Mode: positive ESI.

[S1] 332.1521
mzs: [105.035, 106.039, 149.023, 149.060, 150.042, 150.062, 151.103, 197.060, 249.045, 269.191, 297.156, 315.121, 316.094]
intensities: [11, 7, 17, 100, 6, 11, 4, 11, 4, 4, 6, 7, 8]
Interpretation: Likely Diethylene glycol dibenzoate, O=C(OCCOCCOC(=O)c1ccccc1)c1ccccc1 (C18H18O5, [M+NH4]+). A better scan would help confirm this. Elutes at 2.0 min.
Ranked candidates for C18H18O5 [M+NH4]+: Diethylene glycol dibenzoate, O=C(OCCOCCOC(=O)c1ccccc1)c1ccccc1, p=0.79; none of these, p=0.21

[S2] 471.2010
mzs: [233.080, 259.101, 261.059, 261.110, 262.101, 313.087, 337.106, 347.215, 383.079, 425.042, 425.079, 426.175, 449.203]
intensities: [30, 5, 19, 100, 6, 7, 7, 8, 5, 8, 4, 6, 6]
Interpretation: C24H32NaO8+; most likely C24H32O8 as [M+Na]+. No structure assigned. A better scan would help confirm this. Elutes at 2.0 min.

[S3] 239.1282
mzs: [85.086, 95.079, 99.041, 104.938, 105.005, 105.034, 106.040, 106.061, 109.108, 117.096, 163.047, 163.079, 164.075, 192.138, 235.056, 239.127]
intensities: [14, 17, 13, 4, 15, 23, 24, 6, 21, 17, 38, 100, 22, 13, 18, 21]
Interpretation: The ion is C13H19O4+. A better scan would help confirm this. Much of the strong signal is not assigned to this ion. Elutes at 2.0 min.

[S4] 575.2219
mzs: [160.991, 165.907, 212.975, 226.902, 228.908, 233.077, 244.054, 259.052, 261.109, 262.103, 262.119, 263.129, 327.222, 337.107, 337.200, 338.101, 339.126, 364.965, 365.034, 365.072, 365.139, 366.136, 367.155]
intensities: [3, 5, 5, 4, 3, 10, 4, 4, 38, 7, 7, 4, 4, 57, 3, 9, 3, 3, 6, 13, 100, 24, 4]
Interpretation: C31H36NaO9+; most likely C31H36O9 as [M+Na]+. No structure assigned. Elutes at 2.0 min.

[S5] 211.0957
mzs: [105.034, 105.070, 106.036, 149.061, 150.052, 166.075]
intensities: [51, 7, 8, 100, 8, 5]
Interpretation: Main product ions: 149.061 C9H9O2+, 105.070 C8H9+, 105.034 C7H5O+. Likely 2-(2-Hydroxyethoxy)ethyl benzoate, O=C(OCCOCCO)c1ccccc1 (C11H14O4, [M+H]+). Elutes at 2.0 min.
Ranked candidates for C11H14O4 [M+H]+: 2-(2-Hydroxyethoxy)ethyl benzoate, O=C(OCCOCCO)c1ccccc1, p=0.75; none of these, p=0.25

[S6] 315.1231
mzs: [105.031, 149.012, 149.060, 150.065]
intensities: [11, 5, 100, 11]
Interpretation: Likely Diethylene glycol dibenzoate, O=C(OCCOCCOC(=O)c1ccccc1)c1ccccc1 (C18H18O5, [M+H]+). Elutes at 1.9 min.
Ranked candidates for C18H18O5 [M+H]+: Diethylene glycol dibenzoate, O=C(OCCOCCOC(=O)c1ccccc1)c1ccccc1, p=0.88; none of these, p=0.12

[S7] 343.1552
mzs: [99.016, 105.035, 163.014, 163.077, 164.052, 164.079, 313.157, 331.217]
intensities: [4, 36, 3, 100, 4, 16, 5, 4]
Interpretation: [M+H]+ of C20H22O5; probably Di(propylene glycol) dibenzoate, CC(COCC(C)OC(=O)c1ccccc1)OC(=O)c1ccccc1 or a near isomer. Likely class: Benzene and substituted derivatives. A better scan would help confirm this. Elutes at 2.0 min.
Ranked candidates for C20H22O5 [M+H]+: Di(propylene glycol) dibenzoate, CC(COCC(C)OC(=O)c1ccccc1)OC(=O)c1ccccc1, p=0.39; 2-(2-benzoyloxypropoxy)propyl benzoate, CC(COC(=O)c1ccccc1)OCC(C)OC(=O)c1ccccc1, p=0.09; 3-(3-benzoyloxypropoxy)propyl benzoate, O=C(OCCCOCCCOC(=O)c1ccccc1)c1ccccc1, p=0.08; 2-(1-benzoyloxypropan-2-yloxy)propyl benzoate, CC(COC(=O)c1ccccc1)OC(C)COC(=O)c1ccccc1, p=0.07; none of these, p=0.37

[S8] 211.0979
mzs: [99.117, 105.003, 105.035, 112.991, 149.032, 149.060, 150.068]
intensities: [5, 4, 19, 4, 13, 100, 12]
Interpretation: Likely 2-(2-Hydroxyethoxy)ethyl benzoate, O=C(OCCOCCO)c1ccccc1 (C11H14O4, [M+H]+). Elutes at 2.0 min.
Ranked candidates for C11H14O4 [M+H]+: 2-(2-Hydroxyethoxy)ethyl benzoate, O=C(OCCOCCO)c1ccccc1, p=0.74; none of these, p=0.26

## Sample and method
Acquired on: maXis
Study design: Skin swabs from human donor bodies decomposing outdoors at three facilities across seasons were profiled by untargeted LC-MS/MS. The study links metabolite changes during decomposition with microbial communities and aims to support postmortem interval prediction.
Run type: blank
Method: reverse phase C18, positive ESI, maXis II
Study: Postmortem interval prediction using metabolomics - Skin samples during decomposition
